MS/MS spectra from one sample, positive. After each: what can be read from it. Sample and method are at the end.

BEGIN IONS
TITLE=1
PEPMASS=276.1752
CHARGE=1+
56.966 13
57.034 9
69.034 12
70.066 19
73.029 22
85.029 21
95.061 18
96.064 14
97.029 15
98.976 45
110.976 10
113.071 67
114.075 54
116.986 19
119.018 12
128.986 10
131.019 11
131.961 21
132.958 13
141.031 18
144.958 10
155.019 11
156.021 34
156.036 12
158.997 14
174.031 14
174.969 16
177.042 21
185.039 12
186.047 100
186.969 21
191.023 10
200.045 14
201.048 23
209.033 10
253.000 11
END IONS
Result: Reads as inorganic or metal-containing ion. A better scan would help confirm this. Estimated probability 0.78. tR 0.3 min.

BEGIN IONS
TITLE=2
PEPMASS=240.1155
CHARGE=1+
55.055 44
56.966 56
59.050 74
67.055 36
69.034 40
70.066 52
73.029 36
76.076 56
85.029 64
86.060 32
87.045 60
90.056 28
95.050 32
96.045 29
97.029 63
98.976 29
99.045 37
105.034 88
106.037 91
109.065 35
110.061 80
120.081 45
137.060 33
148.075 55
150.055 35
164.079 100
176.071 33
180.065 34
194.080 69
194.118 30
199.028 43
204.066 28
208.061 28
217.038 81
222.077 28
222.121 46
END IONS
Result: Reads as metal adduct ion. A better scan would help confirm this. Estimated probability 0.69. tR 0.5 min.

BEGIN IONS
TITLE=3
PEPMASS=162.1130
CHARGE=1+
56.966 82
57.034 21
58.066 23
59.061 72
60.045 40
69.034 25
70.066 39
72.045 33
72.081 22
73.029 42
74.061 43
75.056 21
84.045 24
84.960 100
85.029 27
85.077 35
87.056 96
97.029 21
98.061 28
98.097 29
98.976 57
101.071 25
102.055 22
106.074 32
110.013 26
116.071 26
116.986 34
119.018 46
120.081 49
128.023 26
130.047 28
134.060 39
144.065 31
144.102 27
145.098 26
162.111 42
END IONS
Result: Tentative composition C7H16NO3+. tR 0.6 min.

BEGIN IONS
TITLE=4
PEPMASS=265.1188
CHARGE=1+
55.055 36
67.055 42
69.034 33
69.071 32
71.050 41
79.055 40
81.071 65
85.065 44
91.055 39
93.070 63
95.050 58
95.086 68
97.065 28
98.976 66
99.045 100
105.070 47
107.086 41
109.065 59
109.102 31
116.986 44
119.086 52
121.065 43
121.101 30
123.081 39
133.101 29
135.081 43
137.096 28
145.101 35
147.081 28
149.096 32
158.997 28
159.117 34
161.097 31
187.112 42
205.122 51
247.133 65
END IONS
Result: The ion is C13H17N2O4+. A better scan would help confirm this. Estimated probability 0.91. tR 0.7 min.
Peak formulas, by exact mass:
  55.055 C4H7+
  67.055 C5H7+
  69.034 C4H5O+
  69.071 C5H9+
  71.050 C4H7O+
  79.055 C6H7+
  81.071 C6H9+
  85.065 C5H9O+
  91.055 C7H7+
  93.070 C7H9+
  95.050 C6H7O+
  95.086 C7H11+
  97.065 C6H9O+
  99.045 C5H7O2+
  105.070 C8H9+
  107.086 C8H11+
  109.065 C7H9O+
  109.102 C8H13+
  119.086 C9H11+
  121.065 C8H9O+
  133.101 C10H13+
  135.081 C9H11O+
  137.096 C9H13O+
  145.101 C11H13+
  147.081 C10H11O+
  149.096 C10H13O+
  159.117 C12H15+
  161.097 C11H13O+

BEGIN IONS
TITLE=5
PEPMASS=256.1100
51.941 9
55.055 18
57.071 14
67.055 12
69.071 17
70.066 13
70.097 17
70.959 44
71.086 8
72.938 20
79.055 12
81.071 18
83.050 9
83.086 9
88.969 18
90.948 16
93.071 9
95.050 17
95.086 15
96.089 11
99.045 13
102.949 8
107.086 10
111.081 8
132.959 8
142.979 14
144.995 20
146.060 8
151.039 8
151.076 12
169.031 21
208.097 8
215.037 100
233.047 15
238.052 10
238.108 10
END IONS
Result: Reads as iron adduct ion (FeC10H25O2Na+). Estimated probability 0.83. tR 0.8 min.

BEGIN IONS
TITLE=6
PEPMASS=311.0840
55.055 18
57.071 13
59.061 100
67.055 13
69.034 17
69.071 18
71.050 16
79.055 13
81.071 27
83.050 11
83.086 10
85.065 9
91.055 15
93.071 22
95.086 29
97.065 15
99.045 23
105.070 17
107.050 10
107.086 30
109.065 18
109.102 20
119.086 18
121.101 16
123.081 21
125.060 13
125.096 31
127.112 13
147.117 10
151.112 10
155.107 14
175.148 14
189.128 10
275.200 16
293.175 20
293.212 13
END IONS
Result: Fragments with one fitting formula: 119.086 C9H11+, 109.102 C8H13+, 107.086 C8H11+, 105.070 C8H9+, 95.086 C7H11+, 93.071 C7H9+, 91.055 C7H7+, 85.065 C5H9O+, 83.086 C6H11+, 81.071 C6H9+, 79.055 C6H7+, 71.050 C4H7O+, 69.071 C5H9+, 69.034 C4H5O+, 67.055 C5H7+, 59.061 C2H7N2+, 57.071 C4H9+, 55.055 C4H7+. Formula: undetermined. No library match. tR 0.9 min.

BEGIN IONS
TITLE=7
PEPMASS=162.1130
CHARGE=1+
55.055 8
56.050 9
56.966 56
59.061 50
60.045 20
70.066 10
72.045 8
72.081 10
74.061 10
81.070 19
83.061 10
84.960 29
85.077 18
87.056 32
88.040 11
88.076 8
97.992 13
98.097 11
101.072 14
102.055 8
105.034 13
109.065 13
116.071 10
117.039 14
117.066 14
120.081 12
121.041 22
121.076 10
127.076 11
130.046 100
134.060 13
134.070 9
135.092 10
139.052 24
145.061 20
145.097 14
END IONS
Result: The ion is C7H16NO3+. Much of the strong signal is not assigned to this ion. tR 1.3 min.

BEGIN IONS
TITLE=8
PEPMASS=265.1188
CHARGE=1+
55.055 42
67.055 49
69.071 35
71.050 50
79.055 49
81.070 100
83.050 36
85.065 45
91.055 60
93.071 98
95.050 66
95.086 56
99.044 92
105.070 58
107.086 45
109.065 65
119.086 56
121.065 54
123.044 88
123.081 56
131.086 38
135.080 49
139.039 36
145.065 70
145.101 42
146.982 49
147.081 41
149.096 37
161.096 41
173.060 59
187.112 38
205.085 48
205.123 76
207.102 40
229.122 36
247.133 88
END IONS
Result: [M+H]+ of C13H16N2O4, probably Phenylacetylglutamine, NC(=O)CCC(NC(=O)Cc1ccccc1)C(=O)O. Class: Carboxylic acids and derivatives. A better scan would help confirm this. Estimated probability 0.74. tR 1.4 min.
Structure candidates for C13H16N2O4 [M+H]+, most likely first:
  Phenylacetylglutamine, NC(=O)CCC(NC(=O)Cc1ccccc1)C(=O)O 74%
  not listed 26%
Peak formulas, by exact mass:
  55.055 C4H7+
  67.055 C5H7+
  69.071 C5H9+
  71.050 C4H7O+
  79.055 C6H7+ (*c1ccccc1)
  81.070 C6H9+
  83.050 C5H7O+
  85.065 C5H9O+
  91.055 C7H7+ benzyl/tropylium
  93.071 C7H9+ (*Cc1ccccc1)
  95.050 C6H7O+
  95.086 C7H11+
  99.044 C5H7O2+
  105.070 C8H9+
  107.086 C8H11+
  109.065 C7H9O+
  119.086 C9H11+
  121.065 C8H9O+ (*C(=O)Cc1ccccc1)
  123.044 C7H7O2+
  131.086 C10H11+
  135.080 C9H11O+
  139.039 C7H7O3+
  145.065 C10H9O+
  145.101 C11H13+
  147.081 C10H11O+
  149.096 C10H13O+
  161.096 C11H13O+
  173.060 C11H9O2+ loss of C2H8N2O2
  205.085 C12H13O3+ loss of CH4N2O
  207.102 C12H15O3+ loss of CH2N2O

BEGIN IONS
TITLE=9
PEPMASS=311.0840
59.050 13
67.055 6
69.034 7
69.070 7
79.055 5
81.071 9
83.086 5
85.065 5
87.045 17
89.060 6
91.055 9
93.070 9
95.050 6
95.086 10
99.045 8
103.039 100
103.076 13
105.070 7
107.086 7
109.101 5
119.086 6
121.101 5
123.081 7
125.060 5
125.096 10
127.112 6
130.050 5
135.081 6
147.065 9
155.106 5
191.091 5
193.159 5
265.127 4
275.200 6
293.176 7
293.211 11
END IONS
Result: Reads as calcium adduct ion (CaC16H17NO3+). A better scan would help confirm this. Estimated probability 0.72. tR 1.6 min.

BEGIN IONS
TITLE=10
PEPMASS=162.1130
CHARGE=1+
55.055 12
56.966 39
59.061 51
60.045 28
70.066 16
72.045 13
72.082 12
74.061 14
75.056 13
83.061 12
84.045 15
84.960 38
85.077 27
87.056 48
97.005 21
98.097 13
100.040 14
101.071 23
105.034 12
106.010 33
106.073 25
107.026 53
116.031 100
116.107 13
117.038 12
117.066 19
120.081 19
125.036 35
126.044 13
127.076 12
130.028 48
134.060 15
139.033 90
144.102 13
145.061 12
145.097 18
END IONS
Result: Tentative composition C7H16NO3+. Much of the strong signal is not assigned to this ion. tR 1.6 min.

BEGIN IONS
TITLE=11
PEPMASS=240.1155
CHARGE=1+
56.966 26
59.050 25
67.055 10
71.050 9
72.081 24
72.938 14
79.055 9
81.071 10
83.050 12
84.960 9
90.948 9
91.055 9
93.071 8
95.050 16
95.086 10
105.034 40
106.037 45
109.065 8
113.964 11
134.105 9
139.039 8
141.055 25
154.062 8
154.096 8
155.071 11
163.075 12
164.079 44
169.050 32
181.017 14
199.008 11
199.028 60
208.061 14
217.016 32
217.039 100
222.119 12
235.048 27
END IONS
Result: Fragments with one fitting formula: 95.086 C7H11+, 95.050 C6H7O+, 93.071 C7H9+, 91.055 C7H7+, 83.050 C5H7O+, 81.071 C6H9+, 79.055 C6H7+, 72.081 C4H10N+, 71.050 C4H7O+, 67.055 C5H7+, 59.050 C3H7O+. Formula: undetermined. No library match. tR 1.7 min.

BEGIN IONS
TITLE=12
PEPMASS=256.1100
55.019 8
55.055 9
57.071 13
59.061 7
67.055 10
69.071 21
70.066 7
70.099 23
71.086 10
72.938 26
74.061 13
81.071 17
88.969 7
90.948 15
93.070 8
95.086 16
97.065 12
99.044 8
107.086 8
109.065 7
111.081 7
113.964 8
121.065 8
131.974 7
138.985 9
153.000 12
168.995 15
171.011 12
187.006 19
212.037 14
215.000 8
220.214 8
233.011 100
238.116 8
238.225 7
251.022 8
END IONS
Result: Reads as iron adduct ion (FeC10H25O2Na+). Estimated probability 0.59. tR 1.8 min.

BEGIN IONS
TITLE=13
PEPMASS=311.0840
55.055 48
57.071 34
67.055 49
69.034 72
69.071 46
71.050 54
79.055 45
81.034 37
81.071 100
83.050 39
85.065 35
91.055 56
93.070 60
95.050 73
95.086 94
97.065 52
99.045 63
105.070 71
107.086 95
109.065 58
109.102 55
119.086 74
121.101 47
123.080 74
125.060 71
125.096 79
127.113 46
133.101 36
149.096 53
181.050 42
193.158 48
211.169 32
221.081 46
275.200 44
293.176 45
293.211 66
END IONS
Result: Reads as calcium adduct ion (CaC16H17NO3+). A better scan would help confirm this. Estimated probability 0.72. tR 2.2 min.

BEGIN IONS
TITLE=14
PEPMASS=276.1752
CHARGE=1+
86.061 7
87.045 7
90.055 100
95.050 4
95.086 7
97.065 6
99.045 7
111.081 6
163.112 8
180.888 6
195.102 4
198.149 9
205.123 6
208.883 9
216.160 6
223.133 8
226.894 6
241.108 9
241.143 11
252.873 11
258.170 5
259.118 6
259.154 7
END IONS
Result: Fragments with one fitting formula: 97.065 C6H9O+, 95.086 C7H11+, 90.055 C3H8NO2+, 87.045 C4H7O2+, 86.061 C4H8NO+. Formula: undetermined. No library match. tR 2.4 min.

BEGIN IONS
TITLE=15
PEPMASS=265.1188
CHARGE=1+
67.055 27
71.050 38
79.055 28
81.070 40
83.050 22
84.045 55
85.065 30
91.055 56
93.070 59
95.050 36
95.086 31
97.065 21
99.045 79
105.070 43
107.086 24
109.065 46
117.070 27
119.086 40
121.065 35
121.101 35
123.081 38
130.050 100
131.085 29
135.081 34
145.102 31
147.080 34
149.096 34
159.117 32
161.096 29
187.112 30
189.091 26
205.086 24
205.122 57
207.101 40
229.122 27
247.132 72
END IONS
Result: [M+H]+ of C13H16N2O4, probably Phenylacetylglutamine, NC(=O)CCC(NC(=O)Cc1ccccc1)C(=O)O. A better scan would help confirm this. Estimated probability 0.73. tR 2.5 min.
Structure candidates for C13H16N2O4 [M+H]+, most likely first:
  Phenylacetylglutamine, NC(=O)CCC(NC(=O)Cc1ccccc1)C(=O)O 73%
  NC(=O)CCC(NC(=O)C=CC1C=CC=C1)C(=O)O (in silico) 3%
  not listed 24%
Peak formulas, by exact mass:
  67.055 C5H7+
  71.050 C4H7O+
  79.055 C6H7+ (*c1ccccc1)
  81.070 C6H9+
  83.050 C5H7O+
  84.045 C4H6NO+
  85.065 C5H9O+
  91.055 C7H7+ benzyl/tropylium
  93.070 C7H9+ (*Cc1ccccc1)
  95.050 C6H7O+
  95.086 C7H11+
  97.065 C6H9O+
  99.045 C5H7O2+
  105.070 C8H9+
  107.086 C8H11+
  109.065 C7H9O+
  117.070 C9H9+
  119.086 C9H11+
  121.065 C8H9O+ (*C(=O)Cc1ccccc1)
  130.050 C5H8NO3+ (*C(CCC(N)=O)C(=O)O)
  131.085 C10H11+
  135.081 C9H11O+
  145.102 C11H13+
  147.080 C10H11O+
  149.096 C10H13O+
  159.117 C12H15+
  161.096 C11H13O+
  189.091 C12H13O2+ loss of CH4N2O2
  205.086 C12H13O3+ loss of CH4N2O
  207.101 C12H15O3+ loss of CH2N2O

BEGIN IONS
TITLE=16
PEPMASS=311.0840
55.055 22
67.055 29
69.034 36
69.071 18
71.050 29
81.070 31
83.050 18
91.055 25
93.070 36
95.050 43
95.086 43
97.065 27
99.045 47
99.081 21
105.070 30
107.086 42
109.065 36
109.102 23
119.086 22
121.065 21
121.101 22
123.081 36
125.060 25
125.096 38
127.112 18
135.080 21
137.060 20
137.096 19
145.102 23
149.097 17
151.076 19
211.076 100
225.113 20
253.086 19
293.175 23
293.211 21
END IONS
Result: Fragments with one fitting formula: 145.102 C11H13+, 119.086 C9H11+, 109.102 C8H13+, 107.086 C8H11+, 105.070 C8H9+, 95.086 C7H11+, 93.070 C7H9+, 91.055 C7H7+, 83.050 C5H7O+, 81.070 C6H9+, 71.050 C4H7O+, 69.071 C5H9+, 69.034 C4H5O+, 67.055 C5H7+, 55.055 C4H7+. Formula: undetermined. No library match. tR 2.5 min.

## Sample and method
Source given for the study: chemicals
Mass spectrometer: Q Exactive Plus
Sample: time: 10080 min; material: phenylacetyl L-glutamine; setting: Floor surface; dose: 50 uM
Data set: Swabbing Project Massive Documents data
Accession: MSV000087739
